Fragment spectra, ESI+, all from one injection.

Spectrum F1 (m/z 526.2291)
High [>30%]: 135.080 [C9H11O+]; 173.096 [C12H13O+]; 209.117 [C12H17O3+]; 341.123 [C16H21O8+ (loss of C9H15NO3)]
Mid [5-30%]: 207.050 [C7H11O7+]
Low [<5%]: 191.107; 323.111; 335.402; 491.188
Interpretation: Ion C25H36NO11+, likely [M+NH4]+ of C25H32O11; structure open. Estimated probability 0.71. Retention time: 5.6 min.

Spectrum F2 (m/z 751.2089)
High [>30%]: 111.044 [C6H7O2+]; 199.097 [C10H15O4+]; 303.050 [C15H11O7+]
Mid [5-30%]: 71.050 [C4H7O+]; 81.034 [C5H5O+]; 83.050 [C5H7O+]; 85.029 [C4H5O2+]; 97.029 [C5H5O2+]; 127.039 [C6H7O3+]; 129.055 [C6H9O3+]; 231.050 [C9H11O7+]; 303.105; 335.387; 746.220
Low [<5%]: 57.034 [C3H5O+]; 82.917; 197.044; 225.190; 299.326; 466.994 [C14H11O18+]
Interpretation: Best ion formula, uncertain: C34H39O19+. Likely class: Flavonoids. Estimated probability 0.81. Retention time: 5.6 min.

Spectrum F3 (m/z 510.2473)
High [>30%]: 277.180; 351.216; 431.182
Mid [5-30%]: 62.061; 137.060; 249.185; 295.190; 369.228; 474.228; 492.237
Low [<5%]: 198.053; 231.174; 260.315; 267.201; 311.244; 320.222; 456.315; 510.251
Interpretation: Formula candidates: C27H37NNaO7+ (score 0.31, explains 92%). Precursor loses H2O to 492.237. Small ions: 62.061 C2H8NO+. Retention time: 5.6 min.

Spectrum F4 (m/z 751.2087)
High [>30%]: 69.034 [C4H5O+]; 113.060 [C6H9O2+]; 303.050 [C15H11O7+]
Mid [5-30%]: 55.055 [C4H7+]; 57.034 [C3H5O+]; 67.055 [C5H7+]; 71.050 [C4H7O+]; 73.066 [C4H9O+]; 82.915; 83.050 [C5H7O+]; 85.029 [C4H5O2+]; 91.090; 95.050 [C6H7O+]; 97.028 [C5H5O2+]; 111.045 [C6H7O2+]; 127.039 [C6H7O3+]; 129.055 [C6H9O3+]; 145.050 [C6H9O4+]; 181.836; 201.113 [C10H17O4+]; 222.043; 231.049 [C9H11O7+]; 271.783; 295.230; 335.372; 335.411; 364.835; 383.780; 389.036 [C14H13O13+]; 424.300; 508.782; 746.214
Interpretation: Best ion formula, uncertain: C34H39O19+. Estimated probability 0.59. Retention time: 5.8 min.

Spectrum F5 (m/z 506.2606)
High [>30%]: 175.148 [C13H19+]
Mid [5-30%]: 119.086 [C9H11+]; 133.101 [C10H13+]; 135.117 [C10H15+]; 193.159 [C13H21O+]; 309.170 [C17H25O5+ (loss of C6H15NO6)]; 335.300; 335.340
Low [<5%]: 85.029; 99.892; 165.163; 216.256; 335.397; 368.212; 431.012
Interpretation: Best ion formula, uncertain: C23H40NO11+. A better scan would help confirm this. Estimated probability 0.79. Retention time: 5.1 min.

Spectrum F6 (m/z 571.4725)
High [>30%]: 571.472 [C37H63O4+ (precursor)]
Mid [5-30%]: 55.055 [C4H7+]; 57.071 [C4H9+]; 67.055 [C5H7+]; 69.071 [C5H9+]; 71.086 [C5H11+]; 79.055 [C6H7+]; 81.071 [C6H9+]; 83.086 [C6H11+]; 93.070 [C7H9+]; 95.086 [C7H11+]; 97.101 [C7H13+]; 100.929; 107.086 [C8H11+]; 109.101 [C8H13+]; 111.117 [C8H15+]; 119.086 [C9H11+]; 121.101 [C9H13+]; 123.053; 133.101 [C10H13+]; 135.117 [C10H15+]; 342.692; 382.393
Interpretation: Best ion formula, uncertain: C37H63O4+. Retention time: 6.0 min.

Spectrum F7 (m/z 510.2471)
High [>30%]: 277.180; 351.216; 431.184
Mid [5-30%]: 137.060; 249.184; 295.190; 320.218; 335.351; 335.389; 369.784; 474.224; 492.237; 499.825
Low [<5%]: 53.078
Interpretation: Formula candidates: C27H37NNaO7+ (score 0.79, explains 77%). Top candidate: [M+Na]+ of C27H37NO7. Under C27H37NNaO7+: fragments: 492.237 C27H35NNaO6+, 320.218 C17H31NNaO3+, 295.190 C17H27O4+, 277.180 C17H25O3+, 249.184 C14H26NaO2+, 137.060 C8H9O2+. Precursor loses H2O to 492.237. Retention time: 5.6 min.

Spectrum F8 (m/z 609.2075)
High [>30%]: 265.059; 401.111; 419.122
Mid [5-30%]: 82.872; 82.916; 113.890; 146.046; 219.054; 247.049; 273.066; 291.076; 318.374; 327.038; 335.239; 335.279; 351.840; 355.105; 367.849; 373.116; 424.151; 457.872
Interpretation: Formula candidates: C31H33N2O11+ (score 0.09, explains 70%). Retention time: 5.0 min.

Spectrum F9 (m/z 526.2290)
High [>30%]: 135.080 [C9H11O+]; 173.096 [C12H13O+]; 209.117 [C12H17O3+]
Mid [5-30%]: 323.111 [C16H19O7+]; 335.388; 341.123 [C16H21O8+ (loss of C9H15NO3)]
Low [<5%]: 82.916; 156.974; 191.106; 207.050 [C7H11O7+]; 209.138 [C9H21O5+]; 344.799; 424.301
Interpretation: Ion C25H36NO11+, likely [M+NH4]+ of C25H32O11; structure open. Estimated probability 0.71. Retention time: 5.6 min.

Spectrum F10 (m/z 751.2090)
High [>30%]: 111.044 [C6H7O2+]; 199.096 [C10H15O4+]; 303.050 [C15H11O7+]
Mid [5-30%]: 71.050 [C4H7O+]; 81.034 [C5H5O+]; 83.050 [C5H7O+]; 85.029 [C4H5O2+]; 97.029 [C5H5O2+]; 127.039 [C6H7O3+]; 129.055 [C6H9O3+]; 231.050 [C9H11O7+]; 335.373
Low [<5%]: 57.034; 69.034; 81.903; 109.030; 303.105; 335.412; 409.325; 424.348; 451.982; 505.654; 517.998; 629.182; 746.259
Interpretation: Best ion formula, uncertain: C34H39O19+. Likely class: Flavonoids. Estimated probability 0.81. Retention time: 5.6 min.

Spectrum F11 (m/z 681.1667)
High [>30%]: 287.055 [C15H11O6+]
Mid [5-30%]: 71.050 [C4H7O+]; 85.029 [C4H5O2+]; 127.039 [C6H7O3+]; 129.054 [C6H9O3+]; 145.050 [C6H9O4+]; 231.051 [C9H11O7+]
Low [<5%]: 299.256; 341.272
Interpretation: [M+H]+ of C30H32O18; a weak lead is Kaempferol 3-(6G-malonylneohesperidoside), CC1OC(OC2C(Oc3c(-c4ccc(O)cc4)oc4cc(O)cc(O)c4c3=O)OC(COC(=O)CC(=O)O)C(O)C2O)C(O)C(O)C1O or something close to it. Likely class: Flavonoids. Estimated probability 0.53. Retention time: 4.9 min.
Ranked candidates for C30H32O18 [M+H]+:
  Kaempferol 3-(6G-malonylneohesperidoside), CC1OC(OC2C(Oc3c(-c4ccc(O)cc4)oc4cc(O)cc(O)c4c3=O)OC(COC(=O)CC(=O)O)C(O)C2O)C(O)C(O)C1O 0.18
  none of these 0.82

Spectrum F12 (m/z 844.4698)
High [>30%]: 411.328 [C28H43O2+]; 421.309 [C29H41O2+]; 439.321 [C29H43O3+]; 457.330 [C29H45O4+]; 467.316 [C30H43O4+]; 485.327 [C30H45O5+]
Mid [5-30%]: 85.029 [C4H5O2+]; 145.050 [C6H9O4+]; 163.149 [C12H19+]; 166.202; 173.133 [C13H17+]; 175.148 [C13H19+]; 180.086; 187.148 [C14H19+]; 189.163 [C14H21+]; 191.143 [C13H19O+]; 203.179 [C15H23+]; 205.157; 219.174 [C15H23O+]; 221.154 [C14H21O2+]; 247.170 [C16H23O2+]; 265.179; 381.310; 393.316 [C28H41O+]; 409.312 [C28H41O2+]; 449.306 [C30H41O3+]; 617.040; 710.264; 822.377
Low [<5%]: 67.984; 68.061; 88.903; 97.029 [C5H5O2+]; 97.884; 159.117 [C12H15+]
Interpretation: Likely 3-Glu-28-Glu Medicagenic acid (NMR), CC1(C)CCC2(C(=O)OC3OC(CO)C(O)C(O)C3O)CCC3(C)C(=CCC4C5(C)CC(O)C(OC6OC(CO)C(O)C(O)C6O)C(C)(C(=O)O)C5CCC43C)C2C1 or a close isomer (C42H66O16, [M+NH4]+). Estimated probability 0.84. Retention time: 4.9 min.

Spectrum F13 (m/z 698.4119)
High [>30%]: 473.326 [C29H45O5+]
Mid [5-30%]: 85.029 [C4H5O2+]; 111.108; 185.132 [C14H17+]; 187.148 [C14H19+]; 190.099; 205.159 [C14H21O+]; 217.159 [C15H21O+]; 223.169 [C14H23O2+]; 277.180 [C17H25O3+]; 335.273 [C25H35+]; 335.314; 391.299; 409.310 [C28H41O2+]; 427.321 [C28H43O3+]; 437.305; 455.315 [C29H43O4+]; 586.527
Low [<5%]: 64.967
Interpretation: [M+NH4]+ of C36H56O12; a weak lead is CC1(C)CCC2(C(=O)OC3OC(CO)C(O)C(O)C3O)CCC3(C)C(=CCC4C5(C)CC(O)C(O)C(C)(OC=O)C5CCC43C)C2C1O or something close to it. Likely class: Prenol lipids. Estimated probability 0.52. Retention time: 5.0 min.

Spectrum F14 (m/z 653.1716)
High [>30%]: 235.055; 248.929; 365.013 [C15H9O11+]; 653.168 [C29H33O17+ (precursor)]
Mid [5-30%]: 71.881; 82.929; 127.112 [C8H15O+]; 131.854; 181.146; 250.944; 323.003 [C13H7O10+]; 335.249; 335.289; 335.370; 347.001; 423.094 [C19H19O11+]; 426.787; 441.105 [C19H21O12+]
Interpretation: Ion C29H33O17+, likely [M+H]+ of C29H32O17; structure open. A better scan would help confirm this. Estimated probability 0.92. Retention time: 5.0 min.
Ranked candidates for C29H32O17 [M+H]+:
  COc1cc(-c2oc3c(OC)c(O)cc(O)c3c(=O)c2OC2OC(COC(=O)CC(C)(O)CC(=O)O)C(O)C(O)C2O)ccc1O 0.26
  COc1cc(-c2oc3cc(O)c(OC)c(O)c3c(=O)c2OC2OC(COC(=O)CC(C)(O)CC(=O)O)C(O)C(O)C2O)ccc1O (in silico) 0.07
  none of these 0.67

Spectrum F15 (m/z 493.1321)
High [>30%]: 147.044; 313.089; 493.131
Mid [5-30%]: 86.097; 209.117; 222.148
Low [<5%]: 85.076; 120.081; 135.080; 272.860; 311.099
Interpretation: Formula candidates: C18H25N2O14+ (score 0.15, explains 95%). Small ions: 86.097 C5H12N+. Commonly read as 86.097 (leucine or isoleucine immonium), though other structures fit. Retention time: 5.8 min.

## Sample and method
Organism: Rumex scutatus
Instrument: Orbitrap Fusion
Study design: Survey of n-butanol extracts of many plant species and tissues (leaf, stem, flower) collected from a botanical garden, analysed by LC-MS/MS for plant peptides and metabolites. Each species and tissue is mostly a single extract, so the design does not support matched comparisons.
Material: leaf
Setting: botanical garden, adult live plants
Project: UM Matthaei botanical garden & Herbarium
